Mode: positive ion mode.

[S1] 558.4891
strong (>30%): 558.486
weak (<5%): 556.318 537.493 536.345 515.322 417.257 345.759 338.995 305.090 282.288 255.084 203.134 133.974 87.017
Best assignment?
The ion is C34H65NNaO3+. This ion alone may not settle the call. Retention 13.0 min.

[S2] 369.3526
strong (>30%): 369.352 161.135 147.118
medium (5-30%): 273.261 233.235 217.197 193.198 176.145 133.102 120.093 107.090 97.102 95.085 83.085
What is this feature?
Tentatively Cholesterol, CC(C)CCCC(C)C1CCC2C3CC=C4CC(O)CCC4(C)C3CCC12C or a related isomer (C27H46O, [M+H-H2O]+). Retention 13.1 min.

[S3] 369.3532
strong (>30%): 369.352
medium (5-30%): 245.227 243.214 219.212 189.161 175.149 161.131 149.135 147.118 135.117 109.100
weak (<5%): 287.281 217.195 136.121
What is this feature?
Best ion formula, uncertain: C27H45+. Retention 13.1 min.

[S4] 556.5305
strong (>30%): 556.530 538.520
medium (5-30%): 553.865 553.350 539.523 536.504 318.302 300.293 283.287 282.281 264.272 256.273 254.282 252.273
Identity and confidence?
C34H70NO4+; most likely C34H69NO4 as [M+H]+. No structure assigned. Retention 13.1 min.

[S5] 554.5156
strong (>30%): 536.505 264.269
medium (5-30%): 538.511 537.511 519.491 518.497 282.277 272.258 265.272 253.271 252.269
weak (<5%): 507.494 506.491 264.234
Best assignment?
C34H68NO4+; most likely C34H67NO4 as [M+H]+. No structure assigned. Likely class: Sphingolipids. This scan alone may not settle the call. Retention 13.1 min.

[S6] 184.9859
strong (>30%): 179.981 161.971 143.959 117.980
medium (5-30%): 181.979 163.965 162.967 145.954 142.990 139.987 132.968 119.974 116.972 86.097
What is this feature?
Likely inorganic or metal-containing ion. Retention 13.2 min.

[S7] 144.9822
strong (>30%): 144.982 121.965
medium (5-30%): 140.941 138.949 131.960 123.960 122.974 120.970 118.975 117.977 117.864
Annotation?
Likely inorganic or metal-containing ion. Retention 13.2 min.

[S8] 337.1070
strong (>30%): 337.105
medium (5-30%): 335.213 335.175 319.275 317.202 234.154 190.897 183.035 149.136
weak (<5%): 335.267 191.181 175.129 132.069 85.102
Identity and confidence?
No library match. Formula: undetermined. By mass alone: 85.102 C6H13+. Retention 13.2 min.

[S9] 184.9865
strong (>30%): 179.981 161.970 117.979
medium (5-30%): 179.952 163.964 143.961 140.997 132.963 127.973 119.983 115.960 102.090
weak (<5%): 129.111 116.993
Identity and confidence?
Likely inorganic or metal-containing ion. Retention 13.2 min.

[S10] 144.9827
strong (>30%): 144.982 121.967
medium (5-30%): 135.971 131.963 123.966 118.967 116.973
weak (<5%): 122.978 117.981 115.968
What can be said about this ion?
Likely inorganic or metal-containing ion. Retention 13.2 min.

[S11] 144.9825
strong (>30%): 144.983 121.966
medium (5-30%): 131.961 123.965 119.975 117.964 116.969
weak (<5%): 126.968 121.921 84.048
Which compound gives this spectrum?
Likely inorganic or metal-containing ion. Retention 13.3 min.

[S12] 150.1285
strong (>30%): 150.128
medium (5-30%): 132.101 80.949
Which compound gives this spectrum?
Best ion formula, uncertain: C10H16N+. This scan alone may not settle the call. Retention 13.5 min.

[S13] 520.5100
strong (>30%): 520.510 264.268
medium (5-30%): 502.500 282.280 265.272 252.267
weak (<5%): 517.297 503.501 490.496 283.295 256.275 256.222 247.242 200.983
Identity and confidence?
The ion is C34H66NO2+. This scan alone may not settle the call. Retention 13.6 min.

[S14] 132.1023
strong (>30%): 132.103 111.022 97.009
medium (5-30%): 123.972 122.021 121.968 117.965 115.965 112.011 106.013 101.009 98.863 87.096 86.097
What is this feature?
C6H14NO2+; most likely C6H13NO2 as [M+H]+. No structure assigned. Much of the strong signal is not assigned to this ion. Retention 13.6 min.

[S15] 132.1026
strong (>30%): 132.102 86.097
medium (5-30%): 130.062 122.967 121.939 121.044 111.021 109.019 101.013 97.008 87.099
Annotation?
C6H14NO2+; most likely C6H13NO2 as [M+H]+. No structure assigned. Retention 13.7 min.

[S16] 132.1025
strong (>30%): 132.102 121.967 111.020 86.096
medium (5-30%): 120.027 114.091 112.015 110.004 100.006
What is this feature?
C6H14NO2+; most likely C6H13NO2 as [M+H]+. No structure assigned. Retention 13.7 min.

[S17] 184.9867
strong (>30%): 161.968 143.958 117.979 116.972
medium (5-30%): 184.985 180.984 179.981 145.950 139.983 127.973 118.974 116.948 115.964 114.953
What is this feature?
Likely inorganic or metal-containing ion. Retention 13.7 min.

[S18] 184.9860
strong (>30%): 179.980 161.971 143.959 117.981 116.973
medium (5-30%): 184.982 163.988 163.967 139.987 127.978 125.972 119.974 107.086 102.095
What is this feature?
Likely inorganic or metal-containing ion. Retention 13.8 min.

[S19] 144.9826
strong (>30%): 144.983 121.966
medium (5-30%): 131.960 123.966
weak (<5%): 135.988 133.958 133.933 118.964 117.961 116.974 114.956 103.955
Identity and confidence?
Likely inorganic or metal-containing ion. Retention 13.8 min.

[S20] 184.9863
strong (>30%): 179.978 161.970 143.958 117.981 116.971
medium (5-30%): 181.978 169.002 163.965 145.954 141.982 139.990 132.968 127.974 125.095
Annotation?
Likely inorganic or metal-containing ion. Retention 13.8 min.

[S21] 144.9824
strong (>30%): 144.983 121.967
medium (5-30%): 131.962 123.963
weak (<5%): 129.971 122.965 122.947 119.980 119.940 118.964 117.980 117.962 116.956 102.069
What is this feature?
Likely inorganic or metal-containing ion. Retention 13.8 min.

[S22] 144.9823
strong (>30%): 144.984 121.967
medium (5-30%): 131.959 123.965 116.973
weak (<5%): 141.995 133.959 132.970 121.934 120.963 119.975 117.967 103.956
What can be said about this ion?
Likely inorganic or metal-containing ion. Retention 13.8 min.

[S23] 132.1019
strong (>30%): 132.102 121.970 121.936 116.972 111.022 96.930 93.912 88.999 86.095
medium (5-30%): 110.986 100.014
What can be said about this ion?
Best ion formula, uncertain: C6H14NO2+. Much of the strong signal is not assigned to this ion. Retention 13.9 min.

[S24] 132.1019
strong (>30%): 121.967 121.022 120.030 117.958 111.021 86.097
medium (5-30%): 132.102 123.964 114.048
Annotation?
C6H14NO2+; most likely C6H13NO2 as [M+H]+. No structure assigned. Much of the strong signal is not assigned to this ion. Retention 13.9 min.

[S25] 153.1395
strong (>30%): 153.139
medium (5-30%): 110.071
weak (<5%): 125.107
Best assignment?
Best ion formula, uncertain: C9H17N2+. This scan alone may not settle the call. Retention 14.0 min.

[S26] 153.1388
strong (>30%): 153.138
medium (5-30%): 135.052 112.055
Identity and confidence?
The ion is C9H17N2+. This scan alone may not settle the call. Retention 14.0 min.

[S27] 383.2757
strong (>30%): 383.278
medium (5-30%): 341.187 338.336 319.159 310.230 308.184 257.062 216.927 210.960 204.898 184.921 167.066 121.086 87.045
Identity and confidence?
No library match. Formula: undetermined. By mass alone: 121.086 C5H13O3+, 87.045 C4H7O2+. Retention 14.0 min.

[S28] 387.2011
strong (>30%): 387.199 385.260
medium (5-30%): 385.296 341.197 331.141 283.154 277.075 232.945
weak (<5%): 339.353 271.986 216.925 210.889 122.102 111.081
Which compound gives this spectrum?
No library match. Formula: undetermined. Mass differences fit CH2O2 to 341.197. By mass alone: 111.081 C7H11O+. Retention 14.1 min.

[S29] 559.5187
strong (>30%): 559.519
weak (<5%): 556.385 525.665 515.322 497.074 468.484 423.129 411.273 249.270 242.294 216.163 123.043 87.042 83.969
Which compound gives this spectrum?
The ion is C34H68N2NaO2+. This ion alone may not settle the call. Retention 14.2 min.

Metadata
Organism or sample type: Mus musculus
Acquired on: maXis
Run details: treatment: control with PIC; material: fetal intestine
Data set: CalTech murine model autism study
